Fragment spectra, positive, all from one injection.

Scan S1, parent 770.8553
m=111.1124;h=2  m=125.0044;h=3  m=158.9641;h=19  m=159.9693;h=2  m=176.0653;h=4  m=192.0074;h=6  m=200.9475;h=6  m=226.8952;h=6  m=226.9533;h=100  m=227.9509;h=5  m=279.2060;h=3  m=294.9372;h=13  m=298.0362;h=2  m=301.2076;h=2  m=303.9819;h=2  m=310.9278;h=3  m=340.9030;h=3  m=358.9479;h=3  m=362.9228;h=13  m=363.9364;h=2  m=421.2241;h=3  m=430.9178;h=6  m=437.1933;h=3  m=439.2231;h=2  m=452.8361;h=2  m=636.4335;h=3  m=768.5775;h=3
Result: Likely salt cluster ion: C11H7O18F6Na10+. This scan alone may not settle the call. tR 605 s.

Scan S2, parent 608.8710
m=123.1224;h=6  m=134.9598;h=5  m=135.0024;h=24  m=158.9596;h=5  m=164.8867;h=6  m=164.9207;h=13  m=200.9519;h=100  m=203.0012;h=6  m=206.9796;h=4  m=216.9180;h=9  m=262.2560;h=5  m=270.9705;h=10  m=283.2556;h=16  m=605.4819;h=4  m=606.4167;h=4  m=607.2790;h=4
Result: Likely inorganic or metal-containing ion. This scan alone may not settle the call. tR 615 s.

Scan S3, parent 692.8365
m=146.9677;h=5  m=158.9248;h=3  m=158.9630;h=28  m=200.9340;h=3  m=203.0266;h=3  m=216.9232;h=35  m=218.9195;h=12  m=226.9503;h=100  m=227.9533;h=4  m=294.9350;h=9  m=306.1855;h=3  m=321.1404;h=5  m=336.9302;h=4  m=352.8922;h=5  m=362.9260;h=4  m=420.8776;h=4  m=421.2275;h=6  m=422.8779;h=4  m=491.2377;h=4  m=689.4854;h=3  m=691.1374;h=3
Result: Likely inorganic or metal-containing ion. tR 618 s.

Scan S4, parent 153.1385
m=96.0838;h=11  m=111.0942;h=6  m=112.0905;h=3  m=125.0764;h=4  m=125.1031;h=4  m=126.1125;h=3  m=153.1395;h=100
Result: The ion is C9H17N2+. tR 625 s.

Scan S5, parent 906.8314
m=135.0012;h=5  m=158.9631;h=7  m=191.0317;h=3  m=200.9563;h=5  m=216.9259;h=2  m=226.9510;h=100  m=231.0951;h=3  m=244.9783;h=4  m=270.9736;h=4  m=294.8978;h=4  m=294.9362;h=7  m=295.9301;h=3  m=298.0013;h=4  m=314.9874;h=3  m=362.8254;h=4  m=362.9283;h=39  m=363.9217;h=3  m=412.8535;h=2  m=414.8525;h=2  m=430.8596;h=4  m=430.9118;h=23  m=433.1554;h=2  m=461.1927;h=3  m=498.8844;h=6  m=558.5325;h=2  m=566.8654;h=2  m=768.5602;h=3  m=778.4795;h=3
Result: Likely salt cluster ion: C13H13O26Na14+. This scan alone may not settle the call. tR 625 s.

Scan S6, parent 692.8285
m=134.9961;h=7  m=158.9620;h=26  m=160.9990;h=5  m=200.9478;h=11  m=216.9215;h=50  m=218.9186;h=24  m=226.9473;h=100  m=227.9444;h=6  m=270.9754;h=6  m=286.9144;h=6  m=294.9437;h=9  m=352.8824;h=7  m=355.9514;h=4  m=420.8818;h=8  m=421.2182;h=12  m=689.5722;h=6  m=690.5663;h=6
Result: Likely inorganic or metal-containing ion. This scan alone may not settle the call. tR 630 s.

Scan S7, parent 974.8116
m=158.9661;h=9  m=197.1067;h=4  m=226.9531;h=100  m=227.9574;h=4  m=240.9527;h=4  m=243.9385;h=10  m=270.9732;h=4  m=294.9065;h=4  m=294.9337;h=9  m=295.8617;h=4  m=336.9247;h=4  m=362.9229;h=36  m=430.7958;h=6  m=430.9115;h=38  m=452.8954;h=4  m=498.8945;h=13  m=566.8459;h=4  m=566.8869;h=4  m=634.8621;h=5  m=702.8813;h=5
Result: Likely salt cluster ion: C14H14O28Na15+. tR 631 s.

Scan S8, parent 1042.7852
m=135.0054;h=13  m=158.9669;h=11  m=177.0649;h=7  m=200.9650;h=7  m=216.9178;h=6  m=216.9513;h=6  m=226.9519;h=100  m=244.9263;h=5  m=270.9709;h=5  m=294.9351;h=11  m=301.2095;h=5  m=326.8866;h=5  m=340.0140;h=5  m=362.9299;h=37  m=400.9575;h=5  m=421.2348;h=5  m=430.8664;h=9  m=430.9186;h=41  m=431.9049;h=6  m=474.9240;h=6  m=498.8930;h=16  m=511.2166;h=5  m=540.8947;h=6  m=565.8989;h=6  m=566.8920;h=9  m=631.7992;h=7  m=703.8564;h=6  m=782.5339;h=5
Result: Likely salt cluster ion: C12H19O31P2Na14+. tR 632 s.

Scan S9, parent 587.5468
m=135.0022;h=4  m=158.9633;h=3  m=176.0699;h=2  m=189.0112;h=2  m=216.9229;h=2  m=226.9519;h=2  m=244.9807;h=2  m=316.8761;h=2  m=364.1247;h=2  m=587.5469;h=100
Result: Likely inorganic or metal-containing ion. This scan alone may not settle the call. tR 635 s.

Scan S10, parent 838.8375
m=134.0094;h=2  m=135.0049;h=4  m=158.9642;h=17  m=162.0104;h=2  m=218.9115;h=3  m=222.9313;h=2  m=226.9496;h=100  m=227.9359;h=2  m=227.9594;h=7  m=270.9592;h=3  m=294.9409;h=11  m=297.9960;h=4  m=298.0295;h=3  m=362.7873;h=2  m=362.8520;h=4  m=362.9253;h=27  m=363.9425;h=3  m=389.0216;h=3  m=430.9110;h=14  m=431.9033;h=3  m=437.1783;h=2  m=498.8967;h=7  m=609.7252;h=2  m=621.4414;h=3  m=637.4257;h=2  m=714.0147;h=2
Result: Likely salt cluster ion: C12H8O20F6Na11+. tR 636 s.

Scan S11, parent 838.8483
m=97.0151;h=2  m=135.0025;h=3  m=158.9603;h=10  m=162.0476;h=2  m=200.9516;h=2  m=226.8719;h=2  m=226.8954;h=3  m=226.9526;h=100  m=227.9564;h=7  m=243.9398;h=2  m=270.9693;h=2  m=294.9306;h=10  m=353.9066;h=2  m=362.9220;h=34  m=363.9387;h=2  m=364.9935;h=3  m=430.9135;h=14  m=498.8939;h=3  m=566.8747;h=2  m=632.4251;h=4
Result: Likely salt cluster ion: C12H8O20F6Na11+. tR 638 s.

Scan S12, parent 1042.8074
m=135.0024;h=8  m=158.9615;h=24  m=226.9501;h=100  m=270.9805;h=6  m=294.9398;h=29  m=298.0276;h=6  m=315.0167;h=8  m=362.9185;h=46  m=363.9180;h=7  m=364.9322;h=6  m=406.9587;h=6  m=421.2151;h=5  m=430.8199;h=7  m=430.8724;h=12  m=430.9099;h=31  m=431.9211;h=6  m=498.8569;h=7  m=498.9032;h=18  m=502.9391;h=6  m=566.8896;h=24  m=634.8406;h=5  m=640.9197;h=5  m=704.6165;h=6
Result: Ion formula probably C64H109NNaO8+. Another ion of the same compound would help confirm this. Some main peaks are unassigned, so the spectrum may be mixed. tR 649 s.

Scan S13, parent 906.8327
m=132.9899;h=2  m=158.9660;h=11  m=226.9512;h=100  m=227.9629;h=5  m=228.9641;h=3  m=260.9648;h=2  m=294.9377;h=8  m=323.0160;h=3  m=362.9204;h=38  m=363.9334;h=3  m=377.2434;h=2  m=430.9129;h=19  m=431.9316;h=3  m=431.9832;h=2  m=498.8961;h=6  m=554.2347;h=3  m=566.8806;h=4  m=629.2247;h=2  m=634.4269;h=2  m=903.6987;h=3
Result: Likely salt cluster ion: C13H13O26Na14+. This scan alone may not settle the call. tR 658 s.

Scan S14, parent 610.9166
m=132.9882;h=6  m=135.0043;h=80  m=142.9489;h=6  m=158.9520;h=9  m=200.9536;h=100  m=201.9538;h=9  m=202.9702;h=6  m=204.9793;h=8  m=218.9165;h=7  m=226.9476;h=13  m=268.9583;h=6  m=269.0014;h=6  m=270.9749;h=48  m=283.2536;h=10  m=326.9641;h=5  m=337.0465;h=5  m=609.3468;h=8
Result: Likely inorganic or metal-containing ion. This scan alone may not settle the call. tR 660 s.

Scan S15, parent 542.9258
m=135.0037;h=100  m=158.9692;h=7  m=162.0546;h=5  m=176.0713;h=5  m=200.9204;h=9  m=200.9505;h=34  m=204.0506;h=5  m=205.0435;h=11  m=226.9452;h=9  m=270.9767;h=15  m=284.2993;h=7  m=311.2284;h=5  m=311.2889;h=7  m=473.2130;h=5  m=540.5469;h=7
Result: Likely inorganic or metal-containing ion. This scan alone may not settle the call. tR 662 s.

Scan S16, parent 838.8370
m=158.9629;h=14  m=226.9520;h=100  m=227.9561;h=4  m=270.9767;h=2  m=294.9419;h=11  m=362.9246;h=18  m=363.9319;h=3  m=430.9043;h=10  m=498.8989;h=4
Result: Likely salt cluster ion: C12H8O20F6Na11+. tR 669 s.

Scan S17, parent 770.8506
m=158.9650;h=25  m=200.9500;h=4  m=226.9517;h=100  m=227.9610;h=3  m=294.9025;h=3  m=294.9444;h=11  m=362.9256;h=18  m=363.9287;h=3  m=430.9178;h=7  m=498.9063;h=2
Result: Likely salt cluster ion: C11H7O18F6Na10+. tR 671 s.

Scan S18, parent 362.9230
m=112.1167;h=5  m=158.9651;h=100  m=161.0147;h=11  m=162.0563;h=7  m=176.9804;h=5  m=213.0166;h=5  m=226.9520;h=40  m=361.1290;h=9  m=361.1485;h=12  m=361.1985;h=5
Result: Likely inorganic or metal-containing ion. tR 677 s.

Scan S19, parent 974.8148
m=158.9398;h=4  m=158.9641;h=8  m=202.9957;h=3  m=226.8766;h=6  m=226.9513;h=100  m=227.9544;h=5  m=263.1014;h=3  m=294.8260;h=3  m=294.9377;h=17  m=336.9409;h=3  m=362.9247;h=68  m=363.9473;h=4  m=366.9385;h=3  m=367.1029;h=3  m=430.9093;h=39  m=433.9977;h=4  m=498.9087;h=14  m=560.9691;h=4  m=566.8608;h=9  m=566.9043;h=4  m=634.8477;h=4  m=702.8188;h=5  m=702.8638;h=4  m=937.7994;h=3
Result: Ion formula probably C63H108NO6+. This scan alone may not settle the call. Some main peaks are unassigned, so the spectrum may be mixed. tR 679 s.

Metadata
Source given for the study: animalia
Acquired on: maXis
Preparation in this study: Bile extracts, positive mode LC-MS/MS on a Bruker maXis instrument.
Material: bile
Method: positive mode LC-MS/MS, maXis
Data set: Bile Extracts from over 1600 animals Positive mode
